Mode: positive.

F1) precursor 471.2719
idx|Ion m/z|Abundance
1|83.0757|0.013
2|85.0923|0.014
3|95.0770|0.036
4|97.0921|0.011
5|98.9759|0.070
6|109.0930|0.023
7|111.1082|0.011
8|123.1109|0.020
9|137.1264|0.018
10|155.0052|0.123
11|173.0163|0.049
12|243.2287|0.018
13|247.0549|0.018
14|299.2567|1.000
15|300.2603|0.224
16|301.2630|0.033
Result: Tentatively the lipid LPG 15:0 (C21H43O9P, [M+H]+). Another ion of the same compound would help confirm this. Elutes at 416 s.
Peaks:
  299.2567: C18H35O3+

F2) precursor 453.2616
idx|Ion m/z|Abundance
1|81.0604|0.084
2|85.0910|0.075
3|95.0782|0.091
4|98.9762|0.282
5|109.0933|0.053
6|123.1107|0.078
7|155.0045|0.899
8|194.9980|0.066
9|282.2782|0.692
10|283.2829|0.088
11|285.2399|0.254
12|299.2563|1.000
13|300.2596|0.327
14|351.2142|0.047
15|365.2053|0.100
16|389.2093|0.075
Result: Best ion formula, uncertain: C21H42O8P+. Another ion of the same compound would help confirm this. Elutes at 416 s.

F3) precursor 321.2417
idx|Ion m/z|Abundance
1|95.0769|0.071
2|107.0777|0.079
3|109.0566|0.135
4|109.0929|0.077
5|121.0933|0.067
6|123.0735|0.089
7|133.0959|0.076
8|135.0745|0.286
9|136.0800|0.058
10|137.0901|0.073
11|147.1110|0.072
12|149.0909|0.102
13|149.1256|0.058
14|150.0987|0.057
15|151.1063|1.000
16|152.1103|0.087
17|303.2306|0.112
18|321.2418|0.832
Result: Composition C20H33O3+; not identified further. This scan alone may not settle the call. Much of the strong signal is not assigned to this ion. Elutes at 417 s.

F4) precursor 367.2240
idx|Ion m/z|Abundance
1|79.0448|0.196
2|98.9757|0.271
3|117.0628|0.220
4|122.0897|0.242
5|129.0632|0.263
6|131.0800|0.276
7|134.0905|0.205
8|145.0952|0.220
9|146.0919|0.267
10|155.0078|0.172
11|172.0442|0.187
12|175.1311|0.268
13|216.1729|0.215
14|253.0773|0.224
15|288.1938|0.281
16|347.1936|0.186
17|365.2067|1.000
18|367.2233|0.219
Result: Best ion formula, uncertain: C22H32NaO3+. This scan alone may not settle the call. Much of the strong signal is not assigned to this ion. Elutes at 419 s.

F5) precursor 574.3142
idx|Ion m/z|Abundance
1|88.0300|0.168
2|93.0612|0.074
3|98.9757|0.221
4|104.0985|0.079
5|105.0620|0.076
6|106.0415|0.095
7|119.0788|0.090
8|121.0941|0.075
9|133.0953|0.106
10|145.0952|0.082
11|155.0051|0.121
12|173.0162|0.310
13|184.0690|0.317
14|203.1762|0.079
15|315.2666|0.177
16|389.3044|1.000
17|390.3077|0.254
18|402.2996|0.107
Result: Likely the lipid LPS 22:4 (C28H48NO9P, [M+H]+). Elutes at 423 s.
Peaks:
  402.2996: C25H40NO3+
  389.3044: C25H41O3+
  315.2666: C22H35O+
  88.0300: C7H4+•

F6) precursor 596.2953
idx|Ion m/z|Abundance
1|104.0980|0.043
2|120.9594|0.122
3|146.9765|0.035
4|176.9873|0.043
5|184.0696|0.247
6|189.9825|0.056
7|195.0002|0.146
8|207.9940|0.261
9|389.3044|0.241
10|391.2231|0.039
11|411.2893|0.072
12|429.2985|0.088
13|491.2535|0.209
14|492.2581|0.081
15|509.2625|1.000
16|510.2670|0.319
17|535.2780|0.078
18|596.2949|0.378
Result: Tentatively the lipid LPS 22:4 (C28H48NO9P, [M+Na]+). Elutes at 424 s.
Peaks:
  596.2949: C28H48NNaO9P+ (precursor)
  535.2780: C27H45NaO7P+ (loss of CH3NO2)
  509.2625: C25H43NaO7P+ (loss of C3H5NO2)

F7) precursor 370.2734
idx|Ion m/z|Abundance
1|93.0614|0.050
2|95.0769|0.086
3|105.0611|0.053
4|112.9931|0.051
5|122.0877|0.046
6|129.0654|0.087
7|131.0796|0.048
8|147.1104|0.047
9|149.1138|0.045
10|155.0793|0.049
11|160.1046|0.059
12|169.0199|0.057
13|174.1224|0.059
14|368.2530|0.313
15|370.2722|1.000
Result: Best ion formula, uncertain: C24H36NO2+. This scan alone may not settle the call. Elutes at 427 s.

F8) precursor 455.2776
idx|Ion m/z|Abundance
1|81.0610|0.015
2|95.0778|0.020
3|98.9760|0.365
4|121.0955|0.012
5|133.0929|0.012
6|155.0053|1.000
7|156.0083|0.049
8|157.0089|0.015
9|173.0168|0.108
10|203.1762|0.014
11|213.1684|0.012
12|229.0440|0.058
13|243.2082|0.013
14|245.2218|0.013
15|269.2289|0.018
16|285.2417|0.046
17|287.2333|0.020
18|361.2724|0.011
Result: Ion C21H44O8P+, likely [M+H]+ of C21H43O8P; structure open. Class: Glycerophospholipids. This scan alone may not settle the call. Elutes at 430 s.
Peaks:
  285.2417: C17H33O3+

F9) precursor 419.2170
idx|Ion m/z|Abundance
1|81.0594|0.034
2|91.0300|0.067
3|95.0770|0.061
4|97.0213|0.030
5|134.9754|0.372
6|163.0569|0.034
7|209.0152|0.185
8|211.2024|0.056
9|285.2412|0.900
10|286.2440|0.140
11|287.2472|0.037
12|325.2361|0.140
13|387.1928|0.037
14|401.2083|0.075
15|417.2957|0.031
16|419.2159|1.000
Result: Ion C18H37NaO7P+, likely [M+Na]+ of C18H37O7P; structure open. Class: Glycerophospholipids. This scan alone may not settle the call. Elutes at 432 s.
Peaks:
  419.2159: C18H37NaO7P+ (precursor)
  401.2083: C18H35NaO6P+ (loss of H2O)
  387.1928: C17H33NaO6P+ (loss of CH4O)
  325.2361: C17H34NaO4+ (loss of CH3O3P)
  285.2412: C17H33O3+
Structure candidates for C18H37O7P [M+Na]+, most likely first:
  CCCCCCCCCCCCCC(=O)OCC(O)COP(=O)(O)OC (in silico) 12%
  CCCCCCCCCCCCCC(=O)OC(CO)COP(=O)(O)OC (in silico) 3%
  other 85%

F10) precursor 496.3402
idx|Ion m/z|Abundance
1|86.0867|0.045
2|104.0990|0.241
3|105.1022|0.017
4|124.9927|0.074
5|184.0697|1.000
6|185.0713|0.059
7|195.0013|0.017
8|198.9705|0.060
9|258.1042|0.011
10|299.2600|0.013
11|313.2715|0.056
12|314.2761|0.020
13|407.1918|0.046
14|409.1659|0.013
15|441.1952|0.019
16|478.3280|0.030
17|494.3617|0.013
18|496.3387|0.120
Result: Composition C24H51NO7P+; not identified further. Elutes at 432 s.

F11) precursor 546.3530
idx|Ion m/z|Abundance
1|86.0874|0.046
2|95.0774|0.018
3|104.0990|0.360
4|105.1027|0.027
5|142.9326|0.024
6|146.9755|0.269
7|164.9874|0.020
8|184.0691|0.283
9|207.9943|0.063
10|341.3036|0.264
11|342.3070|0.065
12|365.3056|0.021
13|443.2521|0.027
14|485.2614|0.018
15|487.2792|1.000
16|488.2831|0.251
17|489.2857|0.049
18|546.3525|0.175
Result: Tentatively the lipid LPC 18:0 (C26H54NO7P, [M+Na]+). Elutes at 433 s.
Peaks:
  546.3525: C26H54NNaO7P+ (precursor)
  487.2792: C23H45NaO7P+ (loss of C3H9N)
  341.3036: C21H41O3+

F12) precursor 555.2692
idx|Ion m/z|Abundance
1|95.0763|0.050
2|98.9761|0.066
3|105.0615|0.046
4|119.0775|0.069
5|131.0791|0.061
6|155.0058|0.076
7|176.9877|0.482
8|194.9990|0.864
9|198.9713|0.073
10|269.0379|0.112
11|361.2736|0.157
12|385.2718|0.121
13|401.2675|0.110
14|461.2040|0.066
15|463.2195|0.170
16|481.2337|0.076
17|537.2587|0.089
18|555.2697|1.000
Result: Likely the lipid LPG 20:4 (C26H45O9P, [M+Na]+). Elutes at 433 s.
Peaks:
  555.2697: C26H45NaO9P+ (precursor)
  537.2587: C26H43NaO8P+ (loss of H2O)
  463.2195: C23H37NaO6P+ (loss of C3H8O3)
  361.2736: C23H37O3+

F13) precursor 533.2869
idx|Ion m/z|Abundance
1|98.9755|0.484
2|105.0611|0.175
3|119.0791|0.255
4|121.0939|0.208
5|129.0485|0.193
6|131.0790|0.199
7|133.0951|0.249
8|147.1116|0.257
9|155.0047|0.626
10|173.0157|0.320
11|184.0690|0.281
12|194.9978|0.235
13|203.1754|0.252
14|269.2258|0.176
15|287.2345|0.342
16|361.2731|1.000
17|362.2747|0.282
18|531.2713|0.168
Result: Best ion formula, uncertain: C26H46O9P+. This scan alone may not settle the call. Much of the strong signal is not assigned to this ion. Elutes at 434 s.

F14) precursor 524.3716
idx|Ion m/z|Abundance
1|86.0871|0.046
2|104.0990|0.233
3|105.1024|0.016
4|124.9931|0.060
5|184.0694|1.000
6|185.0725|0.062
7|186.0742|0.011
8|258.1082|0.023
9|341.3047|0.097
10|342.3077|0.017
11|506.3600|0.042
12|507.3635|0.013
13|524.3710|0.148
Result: Composition C26H55NO7P+; not identified further. This scan alone may not settle the call. Elutes at 435 s.

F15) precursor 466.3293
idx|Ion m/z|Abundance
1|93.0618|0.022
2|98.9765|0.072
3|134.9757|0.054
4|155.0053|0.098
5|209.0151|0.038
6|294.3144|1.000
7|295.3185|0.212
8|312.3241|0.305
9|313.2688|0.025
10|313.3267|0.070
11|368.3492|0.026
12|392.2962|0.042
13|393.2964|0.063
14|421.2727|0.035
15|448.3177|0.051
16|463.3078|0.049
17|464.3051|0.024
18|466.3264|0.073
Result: Tentatively the lipid LPE O-18:1 (C23H48NO6P, [M+H]+). This scan alone may not settle the call. Elutes at 440 s.
Peaks:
  466.3264: C23H49NO6P+ (precursor)
  448.3177: C23H47NO5P+ (loss of H2O)
  294.3144: C20H40N+

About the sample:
Source: Kyphosus vaigiensis
Instrument: maXis
Preparation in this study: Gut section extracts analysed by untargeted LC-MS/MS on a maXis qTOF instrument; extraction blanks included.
Setting: farmed
Treatment: Sargassum diet
Material: gut (foregut or midgut)
Study: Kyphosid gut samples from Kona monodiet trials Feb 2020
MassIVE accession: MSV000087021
